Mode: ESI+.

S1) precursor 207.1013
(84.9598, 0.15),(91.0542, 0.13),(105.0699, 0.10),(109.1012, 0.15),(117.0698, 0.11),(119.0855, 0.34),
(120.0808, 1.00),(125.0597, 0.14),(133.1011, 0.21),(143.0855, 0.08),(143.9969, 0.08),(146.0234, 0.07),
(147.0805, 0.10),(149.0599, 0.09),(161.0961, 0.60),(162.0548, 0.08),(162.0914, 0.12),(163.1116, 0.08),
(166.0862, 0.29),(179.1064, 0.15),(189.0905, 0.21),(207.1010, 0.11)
Precursor loses H2O to 189.0905, CO to 179.1064, CH2O2 to 161.0961, C2H2O3 to 133.1011. Fragments with one fitting formula: 143.0855 C11H11+, 133.1011 C10H13+, 119.0855 C9H11+, 117.0698 C9H9+, 109.1012 C8H13+, 105.0699 C8H9+, 91.0542 C7H7+. RT 2.3 min.

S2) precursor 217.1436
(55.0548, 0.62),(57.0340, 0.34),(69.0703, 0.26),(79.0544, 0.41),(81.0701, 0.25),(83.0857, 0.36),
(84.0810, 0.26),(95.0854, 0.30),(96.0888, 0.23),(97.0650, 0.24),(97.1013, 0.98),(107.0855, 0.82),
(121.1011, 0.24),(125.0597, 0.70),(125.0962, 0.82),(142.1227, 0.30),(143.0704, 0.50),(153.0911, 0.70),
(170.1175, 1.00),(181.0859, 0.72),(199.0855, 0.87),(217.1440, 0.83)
Fragments with one fitting formula: 143.0704 C7H11O3+, 142.1227 C8H16NO+, 125.0962 C8H13O+, 97.1013 C7H13+, 97.0650 C6H9O+, 95.0854 C7H11+, 84.0810 C5H10N+, 83.0857 C6H11+, 81.0701 C6H9+, 69.0703 C5H9+, 57.0340 C3H5O+, 55.0548 C4H7+. Commonly read as 84.0810 (lysine or pipecolate immonium), though other structures fit. RT 2.3 min.

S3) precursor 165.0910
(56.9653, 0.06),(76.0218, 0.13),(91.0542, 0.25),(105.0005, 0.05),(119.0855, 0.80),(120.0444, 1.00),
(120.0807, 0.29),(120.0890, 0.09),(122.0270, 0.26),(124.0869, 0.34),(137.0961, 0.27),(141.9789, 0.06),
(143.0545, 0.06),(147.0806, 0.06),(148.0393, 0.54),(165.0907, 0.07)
Precursor loses CO to 137.0961, CH2O2 to 119.0855. Fragments with one fitting formula: 120.0807 C8H10N+, 119.0855 C9H11+, 91.0542 C7H7+. Commonly read as 120.0807 (phenylalanine immonium), 91.0542 (benzyl or tropylium), though other structures fit. RT 2.3 min.

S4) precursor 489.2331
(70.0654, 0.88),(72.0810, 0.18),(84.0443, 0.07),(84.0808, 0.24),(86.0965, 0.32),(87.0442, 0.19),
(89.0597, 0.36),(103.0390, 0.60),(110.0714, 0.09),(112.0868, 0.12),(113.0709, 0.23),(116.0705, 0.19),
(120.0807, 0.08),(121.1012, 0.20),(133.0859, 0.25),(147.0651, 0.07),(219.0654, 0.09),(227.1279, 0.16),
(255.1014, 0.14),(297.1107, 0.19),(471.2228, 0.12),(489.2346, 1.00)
Precursor loses H2O to 471.2228. Fragments with one fitting formula: 120.0807 C8H10N+, 116.0705 C5H10NO2+, 113.0709 C5H9N2O+, 112.0868 C5H10N3+, 103.0390 C4H7O3+, 89.0597 C4H9O2+, 87.0442 C4H7O2+, 86.0965 C5H12N+, 84.0808 C5H10N+, 84.0443 C4H6NO+, 72.0810 C4H10N+, 70.0654 C4H8N+. Commonly read as 89.0597 (polyethylene glycol unit), 86.0965 (leucine or isoleucine immonium), 84.0808 (lysine or pipecolate immonium), though other structures fit. Tentative formulas, best first: C24H33N4O7+ (100% of fragment height). RT 2.3 min.

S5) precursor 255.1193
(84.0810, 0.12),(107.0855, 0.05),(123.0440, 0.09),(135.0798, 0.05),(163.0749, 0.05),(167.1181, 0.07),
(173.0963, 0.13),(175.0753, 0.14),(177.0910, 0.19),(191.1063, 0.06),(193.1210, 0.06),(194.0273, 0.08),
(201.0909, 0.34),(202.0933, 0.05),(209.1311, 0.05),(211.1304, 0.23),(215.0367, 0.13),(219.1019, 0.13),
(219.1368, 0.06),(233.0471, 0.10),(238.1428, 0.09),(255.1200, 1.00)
Reads as inorganic or metal-containing ion. A better scan would help confirm this. (p = 0.69). RT 2.3 min.

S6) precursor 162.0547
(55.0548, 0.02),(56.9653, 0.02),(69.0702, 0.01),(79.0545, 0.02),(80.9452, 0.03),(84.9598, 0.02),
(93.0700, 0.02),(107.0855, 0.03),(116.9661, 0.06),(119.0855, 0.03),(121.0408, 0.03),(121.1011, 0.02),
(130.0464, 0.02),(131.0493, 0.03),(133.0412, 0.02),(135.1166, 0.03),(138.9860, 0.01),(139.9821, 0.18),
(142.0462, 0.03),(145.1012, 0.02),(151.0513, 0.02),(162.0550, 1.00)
Best ion formula, uncertain: C9H8NO2+. A better scan would help confirm this. RT 2.3 min.

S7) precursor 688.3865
(70.0655, 0.20) "C4H8N+",(72.0811, 0.35) "C4H10N+",(84.0447, 0.06) "C4H6NO+",(84.0809, 0.10) "C5H10N+",(86.0966, 1.00) "C5H12N+",(87.0999, 0.06),
(101.0709, 0.09) "C4H9N2O+",(116.0709, 0.11) "C5H10NO2+",(120.0808, 0.06) "C8H10N+",(131.1180, 0.29) "C6H15N2O+",(199.0711, 0.08) "C8H11N2O4+",(204.0631, 0.30) "C7H6N7O+",
(205.0473, 0.07) "C7H5N6O2+",(208.0971, 0.08) "C11H14NO3+",(225.1236, 0.13) "C11H17N2O3+",(228.0629, 0.11) "C9H6N7O+",(242.1500, 0.39) "C11H20N3O3+",(258.1084, 0.06),
(298.1398, 0.08),(345.1415, 0.20) "C13H21N4O7+",(371.1918, 0.07),(539.2817, 0.06) "C24H39N6O8+ loss of C6H15NO3"
Likely formula C30H53N7O11 ([M+H]+, ion C30H54N7O11+). (p = 0.73). RT 2.3 min.

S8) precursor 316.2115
(60.0813, 0.06) "C3H10N+",(70.0655, 0.05) "C4H8N+",(81.0701, 0.30) "C6H9+",(84.0809, 0.28) "C5H10N+",(85.0286, 0.04) "C4H5O2+",(86.0965, 0.15) "C5H12N+",
(99.0804, 0.76) "C6H11O+",(100.0837, 0.06),(101.0597, 0.07) "C5H9O2+",(112.0757, 0.34) "C6H10NO+",(116.0703, 0.04) "C5H10NO2+",(130.0863, 1.00) "C6H12NO2+ loss of C10H18O3",
(131.0904, 0.05),(157.1334, 0.06),(257.1379, 0.06) "C13H21O5+ loss of C3H9N",(316.2118, 0.99) "C16H30NO5+ precursor"
Ion formula C16H30NO5+; adduct and structure open. A better scan would help confirm this. (p = 0.96). RT 2.3 min.

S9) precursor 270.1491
(55.0548, 0.12) "C4H7+",(70.0655, 0.03) "C4H8N+",(83.0493, 0.06) "C5H7O+ loss of C12H13NO",(84.0809, 0.07) "C5H10N+ loss of C12H10O2",(93.0700, 0.02) "C7H9+ loss of C10H11NO2",(101.0598, 0.13) "C5H9O2+ loss of C12H11N",
(105.0698, 0.02) "C8H9+ loss of C9H11NO2",(107.0492, 0.07) "C7H7O+ loss of C10H13NO",(107.0856, 0.03) "C8H11+ loss of C9H9NO2",(112.0758, 0.02) "C6H10NO+ loss of C11H10O",(169.0757, 0.03),(170.0965, 0.54) "C12H12N+ loss of C5H8O2",
(171.0997, 0.06),(211.1325, 0.03),(235.1325, 0.02),(270.1487, 1.00) "C17H20NO2+ precursor"
Best ion formula, uncertain: C17H20NO2+. (p = 0.56). RT 2.3 min.
Structure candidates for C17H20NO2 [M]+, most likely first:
  0.06 O=C(O)CCCC[n+]1ccc(Cc2ccccc2)cc1 (in silico)
  0.06 O=C(O)CCCC[n+]1cccc(Cc2ccccc2)c1 (in silico)
  0.88 none of these

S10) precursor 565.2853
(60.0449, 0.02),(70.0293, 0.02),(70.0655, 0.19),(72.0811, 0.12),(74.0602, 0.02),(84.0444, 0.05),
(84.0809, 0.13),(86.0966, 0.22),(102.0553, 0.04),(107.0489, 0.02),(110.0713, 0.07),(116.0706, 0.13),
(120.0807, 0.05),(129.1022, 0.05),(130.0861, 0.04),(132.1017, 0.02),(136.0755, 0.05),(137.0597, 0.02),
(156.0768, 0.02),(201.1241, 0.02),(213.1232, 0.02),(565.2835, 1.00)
Fragments with one fitting formula: 120.0807 C8H10N+, 116.0706 C5H10NO2+, 102.0553 C4H8NO2+, 86.0966 C5H12N+, 84.0809 C5H10N+, 84.0444 C4H6NO+, 74.0602 C3H8NO+, 72.0811 C4H10N+, 70.0655 C4H8N+, 70.0293 C3H4NO+, 60.0449 C2H6NO+. Commonly read as 120.0807 (phenylalanine immonium), 86.0966 (leucine or isoleucine immonium), 84.0809 (lysine or pipecolate immonium), though other structures fit. RT 2.3 min.

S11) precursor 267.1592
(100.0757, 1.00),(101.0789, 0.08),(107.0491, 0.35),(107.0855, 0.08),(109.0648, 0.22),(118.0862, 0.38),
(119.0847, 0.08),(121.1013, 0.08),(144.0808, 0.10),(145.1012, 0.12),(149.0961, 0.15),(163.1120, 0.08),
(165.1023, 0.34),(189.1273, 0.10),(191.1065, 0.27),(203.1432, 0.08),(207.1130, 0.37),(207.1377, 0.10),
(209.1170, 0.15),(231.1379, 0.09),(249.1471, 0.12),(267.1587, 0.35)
Likely formula C15H22O4 ([M+H]+, ion C15H23O4+). Some main peaks are unassigned, so the spectrum may be mixed. RT 2.3 min.

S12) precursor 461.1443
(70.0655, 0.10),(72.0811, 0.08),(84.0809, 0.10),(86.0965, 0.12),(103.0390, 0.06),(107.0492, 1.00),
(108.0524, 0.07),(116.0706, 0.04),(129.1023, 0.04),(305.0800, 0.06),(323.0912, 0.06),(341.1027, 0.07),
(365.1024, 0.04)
Fragments with one fitting formula: 103.0390 C4H7O3+, 86.0965 C5H12N+, 84.0809 C5H10N+, 72.0811 C4H10N+, 70.0655 C4H8N+. RT 2.4 min.

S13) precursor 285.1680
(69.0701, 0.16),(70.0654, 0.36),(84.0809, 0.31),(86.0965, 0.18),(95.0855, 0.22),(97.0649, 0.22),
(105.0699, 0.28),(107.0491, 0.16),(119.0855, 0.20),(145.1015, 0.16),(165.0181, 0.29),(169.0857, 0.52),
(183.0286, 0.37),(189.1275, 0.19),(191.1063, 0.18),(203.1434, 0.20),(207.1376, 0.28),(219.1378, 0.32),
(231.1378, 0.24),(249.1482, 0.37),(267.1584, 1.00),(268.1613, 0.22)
Precursor loses H2O to 267.1584, 2 H2O to 249.1482. Fragments with one fitting formula: 145.1015 C11H13+, 119.0855 C9H11+, 105.0699 C8H9+, 97.0649 C6H9O+, 95.0855 C7H11+, 86.0965 C5H12N+, 84.0809 C5H10N+, 70.0654 C4H8N+, 69.0701 C5H9+. Commonly read as 86.0965 (leucine or isoleucine immonium), 84.0809 (lysine or pipecolate immonium), 70.0654 (proline immonium), though other structures fit. RT 2.4 min.

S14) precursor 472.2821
(70.0655, 0.58) "C4H8N+",(72.0811, 1.00) "C4H10N+",(84.0445, 0.12) "C4H6NO+",(84.0808, 0.56) "C5H10N+",(86.0965, 0.75) "C5H12N+",(102.0548, 0.12) "C4H8NO2+",
(107.0491, 0.12) "C7H7O+",(110.0713, 0.15) "C5H8N3+",(114.0662, 0.12) "C4H8N3O+",(116.0704, 0.47) "C5H10NO2+",(120.0806, 0.13) "C8H10N+",(129.1020, 0.12) "C6H13N2O+",
(130.0864, 0.14) "C6H12NO2+",(136.0755, 0.10) "C8H10NO+",(137.0597, 0.15) "C8H9O2+",(148.1121, 0.11) "C10H14N+",(179.0692, 0.05),(206.1175, 0.64) "C12H16NO2+",
(235.1445, 0.09) "C13H19N2O2+",(236.1283, 0.50) "C13H18NO3+",(455.2525, 0.05) "C26H35N2O5+ loss of NH3",(472.2836, 0.64) "C26H38N3O5+ precursor"
Likely formula C26H37N3O5 ([M+H]+, ion C26H38N3O5+). Likely class: Phenols. A better scan would help confirm this. (p = 0.84). RT 2.4 min.
Structure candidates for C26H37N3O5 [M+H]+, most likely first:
  0.10 COc1cc(CCC(=O)NCCCN(CCCCN)C(=O)CCc2ccc(O)cc2)ccc1O (in silico)
  0.04 COc1cc(CCC(=O)N(CCCCN)CCCNC(=O)CCc2ccc(O)cc2)ccc1O (in silico)
  0.86 none of these

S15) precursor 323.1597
(124.0757, 0.23) "C7H10NO+ loss of C9H13NO4",(136.0757, 0.10) "C8H10NO+ loss of C8H13NO4",(164.0707, 1.00) "C9H10NO2+ loss of C7H13NO3",(165.0742, 0.10),(182.0812, 0.81) "C9H12NO3+ loss of C7H11NO2",(183.0847, 0.09)
Best ion formula, uncertain: C16H23N2O5+. (p = 0.51). RT 2.4 min.

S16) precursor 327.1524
(70.0654, 0.10) "C4H8N+",(84.0809, 0.08) "C5H10N+",(86.0966, 0.07) "C5H12N+",(166.0499, 0.10) "C8H8NO3+ loss of C7H15NO3",(178.1227, 0.25) "C11H16NO+ loss of C4H7NO5",(194.1173, 0.06) "C11H16NO2+ loss of C4H7NO4",
(197.0641, 0.06),(222.1125, 0.48) "C12H16NO3+ loss of C3H7NO3",(223.1155, 0.07),(224.1283, 0.40) "C12H18NO3+ loss of C3H5NO3",(225.1317, 0.06),(229.1544, 0.06) "C11H21N2O3+ loss of C4H2O3",
(249.1233, 0.25) "C13H17N2O3+ loss of C2H6O3",(250.1071, 1.00) "C13H16NO4+ loss of C2H7NO2",(251.1105, 0.17),(264.1227, 0.27) "C14H18NO4+ loss of CH5NO2",(267.1336, 0.42) "C13H19N2O4+ loss of C2H4O2",(268.1366, 0.08),
(274.1070, 0.44) "C15H16NO4+ loss of 2 H2O + NH3",(275.1102, 0.09),(292.1172, 0.84) "C15H18NO5+ loss of H2O + NH3",(293.1208, 0.15)
Best ion formula, uncertain: C15H23N2O6+. (p = 0.52). RT 2.4 min.

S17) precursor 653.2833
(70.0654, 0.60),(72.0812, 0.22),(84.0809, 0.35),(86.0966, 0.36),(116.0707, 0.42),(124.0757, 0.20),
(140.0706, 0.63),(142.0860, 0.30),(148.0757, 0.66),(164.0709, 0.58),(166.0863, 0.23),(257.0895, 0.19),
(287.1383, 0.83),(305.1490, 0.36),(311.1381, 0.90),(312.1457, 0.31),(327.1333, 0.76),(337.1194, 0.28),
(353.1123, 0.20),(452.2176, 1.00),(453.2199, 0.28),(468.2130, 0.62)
Fragments with one fitting formula: 116.0707 C5H10NO2+, 86.0966 C5H12N+, 84.0809 C5H10N+, 72.0812 C4H10N+, 70.0654 C4H8N+. Commonly read as 86.0966 (leucine or isoleucine immonium), 84.0809 (lysine or pipecolate immonium), 70.0654 (proline immonium), though other structures fit. RT 2.4 min.

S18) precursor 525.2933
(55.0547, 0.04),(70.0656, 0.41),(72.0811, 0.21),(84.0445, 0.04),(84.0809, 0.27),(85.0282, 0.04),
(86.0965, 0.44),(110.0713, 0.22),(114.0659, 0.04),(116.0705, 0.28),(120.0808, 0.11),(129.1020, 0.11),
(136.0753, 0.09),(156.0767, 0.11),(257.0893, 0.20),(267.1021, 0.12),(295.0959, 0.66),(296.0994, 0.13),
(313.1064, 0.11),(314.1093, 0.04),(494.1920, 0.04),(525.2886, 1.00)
Fragments with one fitting formula: 156.0767 C6H10N3O2+, 120.0808 C8H10N+, 116.0705 C5H10NO2+, 114.0659 C4H8N3O+, 86.0965 C5H12N+, 85.0282 C4H5O2+, 84.0809 C5H10N+, 84.0445 C4H6NO+, 72.0811 C4H10N+, 70.0656 C4H8N+, 55.0547 C4H7+. Commonly read as 120.0808 (phenylalanine immonium), 86.0965 (leucine or isoleucine immonium), 84.0809 (lysine or pipecolate immonium), though other structures fit. RT 2.4 min.

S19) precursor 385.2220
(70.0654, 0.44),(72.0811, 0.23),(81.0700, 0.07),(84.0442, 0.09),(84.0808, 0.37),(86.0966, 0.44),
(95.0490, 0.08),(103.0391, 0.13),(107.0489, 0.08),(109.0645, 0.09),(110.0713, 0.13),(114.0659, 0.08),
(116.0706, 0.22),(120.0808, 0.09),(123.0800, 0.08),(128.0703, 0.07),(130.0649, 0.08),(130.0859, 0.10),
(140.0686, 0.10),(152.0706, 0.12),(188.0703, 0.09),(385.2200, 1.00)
Fragments with one fitting formula: 130.0649 C9H8N+, 120.0808 C8H10N+, 116.0706 C5H10NO2+, 114.0659 C4H8N3O+, 103.0391 C4H7O3+, 86.0966 C5H12N+, 84.0808 C5H10N+, 84.0442 C4H6NO+, 81.0700 C6H9+, 72.0811 C4H10N+, 70.0654 C4H8N+. Commonly read as 130.0649 (indole methylene), 120.0808 (phenylalanine immonium), 86.0966 (leucine or isoleucine immonium), though other structures fit. RT 2.4 min.

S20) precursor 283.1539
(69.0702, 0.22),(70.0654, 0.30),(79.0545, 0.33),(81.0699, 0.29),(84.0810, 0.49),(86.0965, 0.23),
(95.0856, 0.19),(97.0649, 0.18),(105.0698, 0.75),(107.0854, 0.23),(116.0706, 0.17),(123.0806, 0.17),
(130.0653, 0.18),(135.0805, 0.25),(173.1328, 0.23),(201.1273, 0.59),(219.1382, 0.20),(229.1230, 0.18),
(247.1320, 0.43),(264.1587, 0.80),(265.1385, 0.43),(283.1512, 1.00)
Precursor loses 2 H2O to 247.1320, 3 H2O to 229.1230, CH2O2 + H2O to 219.1382. Fragments with one fitting formula: 173.1328 C13H17+, 130.0653 C9H8N+, 123.0806 C8H11O+, 116.0706 C5H10NO2+, 107.0854 C8H11+, 105.0698 C8H9+, 97.0649 C6H9O+, 95.0856 C7H11+, 86.0965 C5H12N+, 84.0810 C5H10N+, 81.0699 C6H9+, 79.0545 C6H7+, 70.0654 C4H8N+, 69.0702 C5H9+. Commonly read as 130.0653 (indole methylene), 86.0965 (leucine or isoleucine immonium), 84.0810 (lysine or pipecolate immonium), though other structures fit. RT 2.4 min.

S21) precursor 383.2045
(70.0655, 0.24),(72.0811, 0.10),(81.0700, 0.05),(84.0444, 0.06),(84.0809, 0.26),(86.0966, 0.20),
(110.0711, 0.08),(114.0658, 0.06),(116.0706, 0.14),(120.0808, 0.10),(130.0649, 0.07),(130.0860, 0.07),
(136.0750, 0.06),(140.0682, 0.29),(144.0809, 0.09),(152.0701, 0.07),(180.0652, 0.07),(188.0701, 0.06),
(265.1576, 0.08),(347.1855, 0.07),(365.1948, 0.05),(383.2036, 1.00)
Precursor loses H2O to 365.1948. Fragments with one fitting formula: 144.0809 C10H10N+, 130.0649 C9H8N+, 120.0808 C8H10N+, 116.0706 C5H10NO2+, 114.0658 C4H8N3O+, 110.0711 C5H8N3+, 86.0966 C5H12N+, 84.0809 C5H10N+, 84.0444 C4H6NO+, 81.0700 C6H9+, 72.0811 C4H10N+, 70.0655 C4H8N+. Commonly read as 130.0649 (indole methylene), 120.0808 (phenylalanine immonium), 110.0711 (histidine immonium), though other structures fit. RT 2.4 min.

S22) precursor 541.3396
(70.0654, 0.16) "C4H8N+",(72.0811, 0.11) "C4H10N+",(84.0810, 0.09) "C5H10N+",(86.0965, 0.14) "C5H12N+",(100.0757, 1.00) "C5H10NO+",(107.0489, 0.07) "C7H7O+",
(112.1119, 0.06) "C7H14N+",(116.0704, 0.10) "C5H10NO2+",(136.0758, 0.04) "C8H10NO+",(171.1492, 0.30) "C9H19N2O+",(205.1333, 0.06) "C12H17N2O+",(206.1177, 0.50) "C12H16NO2+",
(207.1208, 0.06),(219.1016, 0.05) "C13H15O3+",(257.0890, 0.15) "C9H13N4O5+",(277.1901, 0.12) "C16H25N2O2+",(541.3390, 0.62) "C30H45N4O5+ precursor"
Best ion formula, uncertain: C30H45N4O5+. (p = 0.68). RT 2.4 min.
Structure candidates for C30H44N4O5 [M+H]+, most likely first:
  0.11 CC(=O)NCCCNCCCCN(CCCNC(=O)CCc1ccc(O)cc1)C(=O)CCc1ccc(O)cc1 (in silico)
  0.89 none of these

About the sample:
Species: Mus musculus
Acquired on: Q Exactive
Preparation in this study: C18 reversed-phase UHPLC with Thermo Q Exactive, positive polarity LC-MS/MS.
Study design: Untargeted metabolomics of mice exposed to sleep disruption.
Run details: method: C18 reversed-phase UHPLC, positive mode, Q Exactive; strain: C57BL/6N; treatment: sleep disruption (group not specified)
Data set: ONR MouseStudy
